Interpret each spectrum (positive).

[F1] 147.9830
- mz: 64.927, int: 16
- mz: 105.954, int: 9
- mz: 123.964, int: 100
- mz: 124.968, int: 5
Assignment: Reads as inorganic or metal-containing ion. It comes off at 490 s.

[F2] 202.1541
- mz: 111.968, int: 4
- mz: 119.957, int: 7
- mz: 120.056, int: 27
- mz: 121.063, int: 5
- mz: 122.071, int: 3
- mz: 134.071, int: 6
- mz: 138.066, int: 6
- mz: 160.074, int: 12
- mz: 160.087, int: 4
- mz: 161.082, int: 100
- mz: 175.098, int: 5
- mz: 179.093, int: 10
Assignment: No formula scored well. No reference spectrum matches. It comes off at 506 s.

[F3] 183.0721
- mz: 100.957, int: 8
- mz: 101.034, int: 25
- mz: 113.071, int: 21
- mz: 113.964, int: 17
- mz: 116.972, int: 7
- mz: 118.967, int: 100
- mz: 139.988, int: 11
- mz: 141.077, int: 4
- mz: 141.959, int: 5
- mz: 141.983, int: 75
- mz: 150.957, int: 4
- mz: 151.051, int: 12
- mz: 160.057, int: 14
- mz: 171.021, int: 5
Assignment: By mass alone: 113.071 C5H9N2O+, 101.034 C3H5N2O2+. No formula scored well. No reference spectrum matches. It comes off at 521 s.

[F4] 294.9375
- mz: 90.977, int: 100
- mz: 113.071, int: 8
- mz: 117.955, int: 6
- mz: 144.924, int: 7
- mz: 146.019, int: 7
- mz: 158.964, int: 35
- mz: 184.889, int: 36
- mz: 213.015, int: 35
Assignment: Reads as inorganic or metal-containing ion. It comes off at 521 s.

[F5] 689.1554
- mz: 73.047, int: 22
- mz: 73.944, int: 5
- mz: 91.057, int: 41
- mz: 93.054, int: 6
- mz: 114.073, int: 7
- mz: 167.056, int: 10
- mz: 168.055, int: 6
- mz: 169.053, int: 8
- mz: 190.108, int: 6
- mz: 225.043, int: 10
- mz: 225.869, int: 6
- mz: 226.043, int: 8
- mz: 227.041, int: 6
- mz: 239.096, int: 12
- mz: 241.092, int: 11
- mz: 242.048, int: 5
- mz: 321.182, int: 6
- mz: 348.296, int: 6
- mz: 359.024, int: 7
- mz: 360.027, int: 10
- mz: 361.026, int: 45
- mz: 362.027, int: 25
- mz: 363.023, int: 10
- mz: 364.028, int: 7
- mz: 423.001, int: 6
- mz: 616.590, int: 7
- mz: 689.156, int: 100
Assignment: By mass alone: 168.055 C10H6N3+, 93.054 C3H9O3+. No formula scored well. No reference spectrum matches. It comes off at 584 s.

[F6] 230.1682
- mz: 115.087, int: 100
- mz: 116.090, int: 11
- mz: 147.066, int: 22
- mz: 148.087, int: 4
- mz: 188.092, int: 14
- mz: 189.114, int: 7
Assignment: The ion is C10H21N4O2+. The selected precursor is its M+1 isotope peak. It comes off at 658 s.

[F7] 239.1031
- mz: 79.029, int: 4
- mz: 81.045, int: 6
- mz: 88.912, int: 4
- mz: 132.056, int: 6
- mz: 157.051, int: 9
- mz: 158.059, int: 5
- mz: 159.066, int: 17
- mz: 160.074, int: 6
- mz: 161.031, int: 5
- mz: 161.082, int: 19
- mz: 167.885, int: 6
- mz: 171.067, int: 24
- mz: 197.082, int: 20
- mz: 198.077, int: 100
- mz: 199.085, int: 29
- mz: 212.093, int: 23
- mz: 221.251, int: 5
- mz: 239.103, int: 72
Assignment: Tentative composition C12H11N6+. It comes off at 676 s.
Peak assignments: 79.029: C4H3N2+ (C8H8N4 lost); 81.045: C4H5N2+ (C8H6N4 lost); 132.056: C7H6N3+ (C5H5N3 lost); 157.051: C8H5N4+ (C4H6N2 lost); 159.066: C8H7N4+ (C4H4N2 lost); 161.082: C8H9N4+ (C4H2N2 lost); 171.067: C9H7N4+ (C3H4N2 lost); 197.082: C11H9N4+ (CH2N2 lost); 198.077: C10H8N5+ (C2H3N lost); 199.085: C10H9N5+•; 212.093: C11H10N5+ (HCN lost); 239.103: precursor

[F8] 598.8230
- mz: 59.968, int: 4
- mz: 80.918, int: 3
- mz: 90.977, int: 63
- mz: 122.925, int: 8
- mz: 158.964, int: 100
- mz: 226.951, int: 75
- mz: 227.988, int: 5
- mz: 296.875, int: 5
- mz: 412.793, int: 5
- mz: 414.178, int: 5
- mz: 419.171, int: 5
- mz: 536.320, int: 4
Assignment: Reads as inorganic or metal-containing ion. This scan alone may not settle the call. It comes off at 707 s.

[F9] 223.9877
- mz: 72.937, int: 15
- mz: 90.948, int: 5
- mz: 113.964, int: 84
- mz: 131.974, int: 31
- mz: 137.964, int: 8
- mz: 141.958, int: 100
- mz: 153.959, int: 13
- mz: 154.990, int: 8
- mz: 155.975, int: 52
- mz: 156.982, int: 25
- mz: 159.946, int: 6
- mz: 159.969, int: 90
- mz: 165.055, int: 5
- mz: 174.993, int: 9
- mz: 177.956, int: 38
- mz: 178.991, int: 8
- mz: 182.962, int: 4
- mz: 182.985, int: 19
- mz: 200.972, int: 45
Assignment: Reads as inorganic or metal-containing ion. It comes off at 717 s.

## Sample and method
Source: Ursus arctos
MS platform: Q Exactive
Method: LC-MS/MS, Q Exactive, DDA
Material: feces
Extract: 50% methanol
Data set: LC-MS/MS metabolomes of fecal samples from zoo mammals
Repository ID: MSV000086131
